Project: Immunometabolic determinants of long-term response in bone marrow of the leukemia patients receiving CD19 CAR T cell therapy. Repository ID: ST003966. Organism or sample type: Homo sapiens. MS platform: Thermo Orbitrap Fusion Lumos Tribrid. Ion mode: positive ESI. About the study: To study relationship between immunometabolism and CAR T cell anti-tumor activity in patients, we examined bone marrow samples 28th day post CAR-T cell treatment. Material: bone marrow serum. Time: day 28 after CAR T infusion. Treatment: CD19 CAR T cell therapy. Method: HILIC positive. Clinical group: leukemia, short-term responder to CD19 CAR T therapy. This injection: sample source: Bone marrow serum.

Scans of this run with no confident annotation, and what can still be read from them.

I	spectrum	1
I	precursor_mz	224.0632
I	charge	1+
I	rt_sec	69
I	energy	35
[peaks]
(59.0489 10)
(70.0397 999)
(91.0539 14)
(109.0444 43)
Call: Ion C10H8F2N3O+, likely [M+H]+ of C10H7F2N3O; structure open. Likely class: Organooxygen compounds. This scan alone may not settle the call. Confidence 0.93.
Ranked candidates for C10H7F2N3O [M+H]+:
- 42% 1-(2,4-difluorophenyl)-2-(1,2,4-triazol-1-yl)ethanone, O=C(Cn1cncn1)c1ccc(F)cc1F
- 9% 1-(2,5-difluorophenyl)-2-(1,2,4-triazol-1-yl)ethanone, O=C(Cn1cncn1)c1cc(F)ccc1F
- 49% other
Peak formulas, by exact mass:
- 109.0444 = C7H6F+

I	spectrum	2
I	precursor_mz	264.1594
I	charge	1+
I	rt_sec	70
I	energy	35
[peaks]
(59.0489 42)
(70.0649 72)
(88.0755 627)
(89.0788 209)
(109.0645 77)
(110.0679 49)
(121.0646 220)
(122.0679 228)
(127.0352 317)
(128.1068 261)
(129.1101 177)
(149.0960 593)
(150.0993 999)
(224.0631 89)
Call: Ion C15H22NO3+, likely [M+H]+ of C15H21NO3; structure open. Much of the strong signal is not assigned to this ion.

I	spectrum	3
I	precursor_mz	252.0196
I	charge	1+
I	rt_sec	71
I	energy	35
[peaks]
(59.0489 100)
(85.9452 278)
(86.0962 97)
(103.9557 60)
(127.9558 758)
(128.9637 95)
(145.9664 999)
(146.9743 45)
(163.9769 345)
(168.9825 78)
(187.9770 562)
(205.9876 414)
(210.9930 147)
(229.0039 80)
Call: Likely inorganic or metal-containing ion. Confidence 0.80.

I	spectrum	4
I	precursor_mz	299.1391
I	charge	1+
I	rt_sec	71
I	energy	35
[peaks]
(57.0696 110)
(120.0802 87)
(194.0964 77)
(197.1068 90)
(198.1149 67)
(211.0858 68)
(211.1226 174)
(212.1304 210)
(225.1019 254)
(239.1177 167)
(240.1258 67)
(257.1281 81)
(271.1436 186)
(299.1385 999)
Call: Ion C17H19N2O3+, likely [M+H]+ of C17H18N2O3; structure open. Confidence 0.76.
Peak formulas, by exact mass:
- 57.0696 = C4H9+
- 120.0802 = C8H10N+
- 194.0964 = C14H12N+
- 197.1068 = C13H13N2+
- 198.1149 = C13H14N2+•
- 211.0858 = C13H11N2O+ (C4H8O2 lost)
- 211.1226 = C14H15N2+ (C3H4O3 lost)
- 212.1304 = C14H16N2+•
- 225.1019 = C14H13N2O+ (C3H6O2 lost)
- 239.1177 = C15H15N2O+ (C2H4O2 lost)
- 240.1258 = C15H16N2O+•
- 257.1281 = C15H17N2O2+ (C2H2O lost)
- 271.1436 = C16H19N2O2+ (CO lost)
- 299.1385 = precursor

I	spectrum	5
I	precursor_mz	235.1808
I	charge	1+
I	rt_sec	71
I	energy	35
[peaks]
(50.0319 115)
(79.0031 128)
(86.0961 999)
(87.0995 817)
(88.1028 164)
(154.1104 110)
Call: Ion C14H23N2O+, likely [M+H]+ of C14H22N2O; structure open. Much of the strong signal is not assigned to this ion.

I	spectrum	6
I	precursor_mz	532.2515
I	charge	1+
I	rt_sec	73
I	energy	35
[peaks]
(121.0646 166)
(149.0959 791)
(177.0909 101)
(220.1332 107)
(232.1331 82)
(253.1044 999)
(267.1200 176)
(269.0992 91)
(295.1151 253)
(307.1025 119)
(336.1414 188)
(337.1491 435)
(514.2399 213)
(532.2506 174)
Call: Losses from the precursor: H2O to 514.2399. By mass alone: 149.0959 C10H13O+, 121.0646 C8H9O+.

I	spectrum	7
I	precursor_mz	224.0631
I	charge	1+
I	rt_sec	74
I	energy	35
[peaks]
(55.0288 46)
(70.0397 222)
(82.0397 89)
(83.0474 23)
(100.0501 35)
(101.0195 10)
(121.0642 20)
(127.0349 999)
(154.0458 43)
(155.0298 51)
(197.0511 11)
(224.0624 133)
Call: [M+H]+ of C10H7F2N3O; a weak lead is 1-(2,4-difluorophenyl)-2-(1,2,4-triazol-1-yl)ethanone, O=C(Cn1cncn1)c1ccc(F)cc1F or something close to it. Likely class: Organooxygen compounds. Confidence 0.52.
Ranked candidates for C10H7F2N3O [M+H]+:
- 31% 1-(2,4-difluorophenyl)-2-(1,2,4-triazol-1-yl)ethanone, O=C(Cn1cncn1)c1ccc(F)cc1F
- 10% 1-(2,5-difluorophenyl)-2-(1,2,4-triazol-1-yl)ethanone, O=C(Cn1cncn1)c1cc(F)ccc1F
- 59% other
Peak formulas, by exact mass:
- 55.0288 = C2H3N2+
- 82.0397 = C3H4N3+
- 127.0349 = C7H5F2+ (C3H3N3O lost)
- 154.0458 = C8H6F2N+ (C2H2N2O lost)
- 155.0298 = C8H5F2O+ (C2H3N3 lost)
- 224.0624 = precursor

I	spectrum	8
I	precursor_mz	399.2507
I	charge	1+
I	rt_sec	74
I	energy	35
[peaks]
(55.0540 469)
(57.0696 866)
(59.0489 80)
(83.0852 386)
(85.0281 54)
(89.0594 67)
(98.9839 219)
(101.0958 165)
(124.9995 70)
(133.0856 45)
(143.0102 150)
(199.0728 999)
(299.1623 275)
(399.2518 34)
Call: Tentatively Tri(butoxyethyl)phosphate, CCCCOCCOP(=O)(OCCOCCCC)OCCOCCCC (C18H39O7P, [M+H]+). Likely class: Organic phosphoric acids and derivatives. Confidence 0.54.
Ranked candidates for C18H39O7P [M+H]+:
- 54% Tri(butoxyethyl)phosphate, CCCCOCCOP(=O)(OCCOCCCC)OCCOCCCC
- 46% other
Peak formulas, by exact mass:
- 55.0540 = C4H7+
- 57.0696 = C4H9+
- 59.0489 = C3H7O+
- 83.0852 = C6H11+
- 85.0281 = C4H5O2+
- 89.0594 = C4H9O2+
- 98.9839 = H4O4P+
- 101.0958 = C6H13O+
- 124.9995 = C2H6O4P+
- 133.0856 = C6H13O3+
- 143.0102 = C2H8O5P+
- 199.0728 = C6H16O5P+
- 399.2518 = precursor

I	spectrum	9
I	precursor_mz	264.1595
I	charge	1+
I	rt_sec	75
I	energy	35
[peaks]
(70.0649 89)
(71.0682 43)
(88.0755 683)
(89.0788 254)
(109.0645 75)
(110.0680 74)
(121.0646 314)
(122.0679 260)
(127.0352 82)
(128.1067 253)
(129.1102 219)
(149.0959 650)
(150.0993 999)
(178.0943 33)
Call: Ion C15H22NO3+, likely [M+H]+ of C15H21NO3; structure open. Confidence 0.96.
Ranked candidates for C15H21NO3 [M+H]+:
- 27% 1-(4-methoxyphenyl)-2-methyl-2-morpholin-4-ylpropan-1-one, COc1ccc(C(=O)C(C)(C)N2CCOCC2)cc1
- 5% 1-(3-methoxyphenyl)-2-methyl-2-morpholin-4-ylpropan-1-one, COc1cccc(C(=O)C(C)(C)N2CCOCC2)c1
- 4% 2-(4-methoxyphenyl)-2-methyl-1-morpholin-4-ylpropan-1-one, COc1ccc(C(C)(C)C(=O)N2CCOCC2)cc1
- 64% other
Peak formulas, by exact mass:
- 70.0649 = C4H8N+
- 88.0755 = C4H10NO+
- 109.0645 = C7H9O+
- 121.0646 = C8H9O+
- 128.1067 = C7H14NO+
- 149.0959 = C10H13O+

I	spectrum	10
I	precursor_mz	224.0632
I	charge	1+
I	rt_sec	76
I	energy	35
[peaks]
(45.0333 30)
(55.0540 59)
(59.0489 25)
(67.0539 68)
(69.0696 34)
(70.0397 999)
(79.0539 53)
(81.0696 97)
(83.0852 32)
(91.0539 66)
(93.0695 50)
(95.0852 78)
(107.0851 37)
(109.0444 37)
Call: Ion C10H8F2N3O+, likely [M+H]+ of C10H7F2N3O; structure open. Likely class: Organooxygen compounds. This scan alone may not settle the call. Confidence 0.93.
Ranked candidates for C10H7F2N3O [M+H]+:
- 42% 1-(2,4-difluorophenyl)-2-(1,2,4-triazol-1-yl)ethanone, O=C(Cn1cncn1)c1ccc(F)cc1F
- 9% 1-(2,5-difluorophenyl)-2-(1,2,4-triazol-1-yl)ethanone, O=C(Cn1cncn1)c1cc(F)ccc1F
- 49% other
Peak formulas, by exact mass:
- 55.0540 = C4H7+
- 67.0539 = C5H7+
- 79.0539 = C6H7+
- 91.0539 = C7H7+

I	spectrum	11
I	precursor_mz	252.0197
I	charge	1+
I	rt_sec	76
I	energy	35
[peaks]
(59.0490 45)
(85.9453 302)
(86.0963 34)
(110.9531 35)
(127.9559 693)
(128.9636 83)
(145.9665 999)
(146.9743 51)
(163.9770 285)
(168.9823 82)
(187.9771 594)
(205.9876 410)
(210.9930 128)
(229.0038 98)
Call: Likely inorganic or metal-containing ion. Confidence 0.80.

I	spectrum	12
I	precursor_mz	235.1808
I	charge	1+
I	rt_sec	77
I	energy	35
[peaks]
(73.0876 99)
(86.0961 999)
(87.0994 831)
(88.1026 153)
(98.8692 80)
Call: Ion C14H23N2O+, likely [M+H]+ of C14H22N2O; structure open. Confidence 0.77.
Peak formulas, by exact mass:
- 86.0961 = C5H12N+

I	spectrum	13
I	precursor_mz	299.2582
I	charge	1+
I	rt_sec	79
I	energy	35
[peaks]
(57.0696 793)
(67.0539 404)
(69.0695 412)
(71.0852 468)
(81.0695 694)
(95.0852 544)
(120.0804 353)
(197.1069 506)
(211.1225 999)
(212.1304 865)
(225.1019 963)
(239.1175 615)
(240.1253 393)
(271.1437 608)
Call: By mass alone: 95.0852 C7H11+, 81.0695 C6H9+, 71.0852 C5H11+, 69.0695 C5H9+, 67.0539 C5H7+, 57.0696 C4H9+. The spectrum may be mixed.

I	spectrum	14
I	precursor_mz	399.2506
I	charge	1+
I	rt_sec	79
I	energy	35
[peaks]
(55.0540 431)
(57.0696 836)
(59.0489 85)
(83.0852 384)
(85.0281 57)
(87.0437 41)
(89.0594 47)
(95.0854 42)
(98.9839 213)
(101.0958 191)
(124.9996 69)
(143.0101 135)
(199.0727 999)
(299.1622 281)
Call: Tentatively Tri(butoxyethyl)phosphate, CCCCOCCOP(=O)(OCCOCCCC)OCCOCCCC (C18H39O7P, [M+H]+). Likely class: Organic phosphoric acids and derivatives. Confidence 0.54.
Ranked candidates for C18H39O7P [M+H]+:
- 54% Tri(butoxyethyl)phosphate, CCCCOCCOP(=O)(OCCOCCCC)OCCOCCCC
- 46% other
Peak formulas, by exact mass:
- 55.0540 = C4H7+
- 57.0696 = C4H9+
- 59.0489 = C3H7O+
- 83.0852 = C6H11+
- 85.0281 = C4H5O2+
- 87.0437 = C4H7O2+
- 89.0594 = C4H9O2+
- 95.0854 = C7H11+
- 98.9839 = H4O4P+
- 101.0958 = C6H13O+
- 124.9996 = C2H6O4P+
- 143.0101 = C2H8O5P+
- 199.0727 = C6H16O5P+

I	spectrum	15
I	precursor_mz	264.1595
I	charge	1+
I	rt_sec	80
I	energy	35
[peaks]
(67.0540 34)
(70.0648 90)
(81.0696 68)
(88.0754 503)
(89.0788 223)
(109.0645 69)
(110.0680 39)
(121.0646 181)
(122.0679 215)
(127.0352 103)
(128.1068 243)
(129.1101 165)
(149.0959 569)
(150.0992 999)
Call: Ion C15H22NO3+, likely [M+H]+ of C15H21NO3; structure open. Much of the strong signal is not assigned to this ion.

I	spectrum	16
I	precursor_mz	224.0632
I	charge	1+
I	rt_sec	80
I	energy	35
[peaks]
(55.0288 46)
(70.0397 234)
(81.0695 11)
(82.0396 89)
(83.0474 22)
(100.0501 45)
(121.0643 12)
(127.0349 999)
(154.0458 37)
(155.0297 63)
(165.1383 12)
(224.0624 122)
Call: [M+H]+ of C10H7F2N3O; a weak lead is 1-(2,4-difluorophenyl)-2-(1,2,4-triazol-1-yl)ethanone, O=C(Cn1cncn1)c1ccc(F)cc1F or something close to it. Likely class: Organooxygen compounds. Confidence 0.52.
Ranked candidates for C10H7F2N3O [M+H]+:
- 31% 1-(2,4-difluorophenyl)-2-(1,2,4-triazol-1-yl)ethanone, O=C(Cn1cncn1)c1ccc(F)cc1F
- 10% 1-(2,5-difluorophenyl)-2-(1,2,4-triazol-1-yl)ethanone, O=C(Cn1cncn1)c1cc(F)ccc1F
- 59% other
Peak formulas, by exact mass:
- 55.0288 = C2H3N2+
- 82.0396 = C3H4N3+
- 100.0501 = C3H6N3O+
- 127.0349 = C7H5F2+ (C3H3N3O lost)
- 155.0297 = C8H5F2O+ (C2H3N3 lost)
- 224.0624 = precursor

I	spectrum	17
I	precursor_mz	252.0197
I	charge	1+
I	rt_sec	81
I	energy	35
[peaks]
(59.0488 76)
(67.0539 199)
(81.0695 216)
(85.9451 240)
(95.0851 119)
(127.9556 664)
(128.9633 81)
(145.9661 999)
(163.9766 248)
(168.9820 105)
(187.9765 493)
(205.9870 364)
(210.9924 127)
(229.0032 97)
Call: Likely inorganic or metal-containing ion. This scan alone may not settle the call. Confidence 0.78.

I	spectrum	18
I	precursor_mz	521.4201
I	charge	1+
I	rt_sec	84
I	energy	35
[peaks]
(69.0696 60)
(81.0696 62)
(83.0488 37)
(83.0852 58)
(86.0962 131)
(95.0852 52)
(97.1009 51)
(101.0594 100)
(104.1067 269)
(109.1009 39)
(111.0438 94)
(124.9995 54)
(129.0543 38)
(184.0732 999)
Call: By mass alone: 111.0438 C6H7O2+, 104.1067 C5H14NO+, 101.0594 C5H9O2+, 97.1009 C7H13+, 95.0852 C7H11+, 86.0962 C5H12N+, 83.0852 C6H11+, 81.0696 C6H9+, 69.0696 C5H9+. Possible markers: 104.1067 (choline).

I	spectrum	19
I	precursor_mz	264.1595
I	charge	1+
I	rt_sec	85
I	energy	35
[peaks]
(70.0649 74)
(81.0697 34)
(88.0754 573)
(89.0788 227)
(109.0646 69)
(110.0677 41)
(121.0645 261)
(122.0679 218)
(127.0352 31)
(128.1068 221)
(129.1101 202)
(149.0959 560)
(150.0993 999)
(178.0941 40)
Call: Ion C15H22NO3+, likely [M+H]+ of C15H21NO3; structure open. Much of the strong signal is not assigned to this ion.

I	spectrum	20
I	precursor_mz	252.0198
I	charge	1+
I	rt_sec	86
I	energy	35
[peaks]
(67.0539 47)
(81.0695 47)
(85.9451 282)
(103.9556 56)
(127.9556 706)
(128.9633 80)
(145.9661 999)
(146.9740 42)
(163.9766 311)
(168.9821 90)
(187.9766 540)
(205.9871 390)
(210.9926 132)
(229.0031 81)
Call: Likely inorganic or metal-containing ion. Confidence 0.80.

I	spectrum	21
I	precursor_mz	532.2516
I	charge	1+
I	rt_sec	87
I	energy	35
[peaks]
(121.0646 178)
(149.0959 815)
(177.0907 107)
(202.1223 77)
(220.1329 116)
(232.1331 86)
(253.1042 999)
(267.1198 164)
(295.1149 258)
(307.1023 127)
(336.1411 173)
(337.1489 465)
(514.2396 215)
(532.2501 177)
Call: Candidate ion formulas, none certain: C26H39NNaO9+ (97% of fragment height). Top candidate: [M+Na]+ of C26H39NO9. If C26H39NNaO9+: main product ions: 514.2396 C26H37NNaO8+, 337.1489 C14H25O9+, 336.1411 C15H23NNaO6+, 295.1149 C13H20NaO6+, 267.1198 C12H20NaO5+, 253.1042 C11H18NaO5+, 232.1331 C14H18NO2+, 220.1329 C13H18NO2+, 202.1223 C13H16NO+, 177.0907 C11H13O2+, 149.0959 C10H13O+, 121.0646 C8H9O+. Losses from the precursor: H2O to 514.2396.

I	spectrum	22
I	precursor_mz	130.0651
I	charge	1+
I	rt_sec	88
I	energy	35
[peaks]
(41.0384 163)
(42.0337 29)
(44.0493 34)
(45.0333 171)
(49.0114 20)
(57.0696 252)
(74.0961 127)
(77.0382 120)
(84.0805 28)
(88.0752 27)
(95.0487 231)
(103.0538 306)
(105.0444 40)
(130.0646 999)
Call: Ion formula C9H8N+; adduct and structure open.

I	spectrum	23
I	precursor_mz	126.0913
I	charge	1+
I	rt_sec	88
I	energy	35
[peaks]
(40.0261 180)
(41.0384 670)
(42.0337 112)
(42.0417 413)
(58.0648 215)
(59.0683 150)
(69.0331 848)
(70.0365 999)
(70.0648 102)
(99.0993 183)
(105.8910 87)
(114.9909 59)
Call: Ion formula C7H12NO+; adduct and structure open. May be an in-source fragment. Confidence 0.98.
Peak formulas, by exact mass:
- 41.0384 = C3H5+ (C4H7NO lost)
- 42.0337 = C2H4N+ (C5H8O lost)
- 58.0648 = C3H8N+ (C4H4O lost)
- 69.0331 = C4H5O+ (C3H7N lost)
- 70.0648 = C4H8N+ (C3H4O lost)

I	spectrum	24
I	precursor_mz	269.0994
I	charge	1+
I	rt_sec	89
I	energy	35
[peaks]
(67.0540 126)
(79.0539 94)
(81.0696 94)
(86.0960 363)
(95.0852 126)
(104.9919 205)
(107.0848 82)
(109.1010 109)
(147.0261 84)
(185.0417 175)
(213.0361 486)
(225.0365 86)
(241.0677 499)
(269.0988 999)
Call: Losses from the precursor: C2H4 to 241.0677, C4H8 to 213.0361. By mass alone: 109.1010 C8H13+, 107.0848 C8H11+, 95.0852 C7H11+, 86.0960 C5H12N+, 81.0696 C6H9+, 79.0539 C6H7+, 67.0540 C5H7+. Possible markers: 86.0960 (leucine or isoleucine immonium).

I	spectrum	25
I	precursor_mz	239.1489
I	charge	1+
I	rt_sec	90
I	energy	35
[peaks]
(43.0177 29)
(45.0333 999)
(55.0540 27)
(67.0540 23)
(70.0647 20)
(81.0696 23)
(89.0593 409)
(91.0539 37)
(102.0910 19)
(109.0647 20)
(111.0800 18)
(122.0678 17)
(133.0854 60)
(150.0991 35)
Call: [M+H]+ of C10H22O6; probably pentaethylene glycol, OCCOCCOCCOCCOCCO or a near isomer. Likely class: Organooxygen compounds. Confidence 0.78.
Ranked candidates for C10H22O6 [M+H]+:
- 32% pentaethylene glycol, OCCOCCOCCOCCOCCO
- 68% other
Peak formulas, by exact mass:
- 45.0333 = C2H5O+
- 89.0593 = C4H9O2+
- 133.0854 = C6H13O3+

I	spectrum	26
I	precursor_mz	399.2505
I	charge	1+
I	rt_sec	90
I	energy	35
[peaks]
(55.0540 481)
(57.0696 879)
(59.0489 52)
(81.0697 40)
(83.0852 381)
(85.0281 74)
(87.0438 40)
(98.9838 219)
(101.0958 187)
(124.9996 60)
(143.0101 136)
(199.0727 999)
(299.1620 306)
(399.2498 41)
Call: Tentatively Tri(butoxyethyl)phosphate, CCCCOCCOP(=O)(OCCOCCCC)OCCOCCCC (C18H39O7P, [M+H]+). Likely class: Organic phosphoric acids and derivatives. Confidence 0.54.
Ranked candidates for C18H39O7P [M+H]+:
- 54% Tri(butoxyethyl)phosphate, CCCCOCCOP(=O)(OCCOCCCC)OCCOCCCC
- 46% other
Peak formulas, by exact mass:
- 55.0540 = C4H7+
- 57.0696 = C4H9+
- 59.0489 = C3H7O+
- 83.0852 = C6H11+
- 85.0281 = C4H5O2+
- 87.0438 = C4H7O2+
- 98.9838 = H4O4P+
- 101.0958 = C6H13O+
- 124.9996 = C2H6O4P+
- 143.0101 = C2H8O5P+
- 199.0727 = C6H16O5P+
- 399.2498 = precursor

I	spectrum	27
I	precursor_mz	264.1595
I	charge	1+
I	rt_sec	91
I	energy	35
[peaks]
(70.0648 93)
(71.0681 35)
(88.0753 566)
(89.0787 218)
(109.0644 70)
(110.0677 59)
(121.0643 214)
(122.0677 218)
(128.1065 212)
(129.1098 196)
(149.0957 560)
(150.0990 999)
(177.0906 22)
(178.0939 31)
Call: Ion C15H22NO3+, likely [M+H]+ of C15H21NO3; structure open. Much of the strong signal is not assigned to this ion.

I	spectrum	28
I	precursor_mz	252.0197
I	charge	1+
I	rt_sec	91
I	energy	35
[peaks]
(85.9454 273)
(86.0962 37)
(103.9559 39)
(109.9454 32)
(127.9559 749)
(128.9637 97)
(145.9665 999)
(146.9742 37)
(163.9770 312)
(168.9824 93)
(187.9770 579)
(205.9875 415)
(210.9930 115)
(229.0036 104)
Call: Likely inorganic or metal-containing ion. Confidence 0.80.

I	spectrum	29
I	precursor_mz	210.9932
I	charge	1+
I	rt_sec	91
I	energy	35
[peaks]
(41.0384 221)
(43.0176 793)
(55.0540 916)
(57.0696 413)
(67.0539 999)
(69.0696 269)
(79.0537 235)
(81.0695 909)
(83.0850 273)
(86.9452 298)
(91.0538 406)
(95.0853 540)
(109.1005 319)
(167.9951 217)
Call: No confident match or formula.
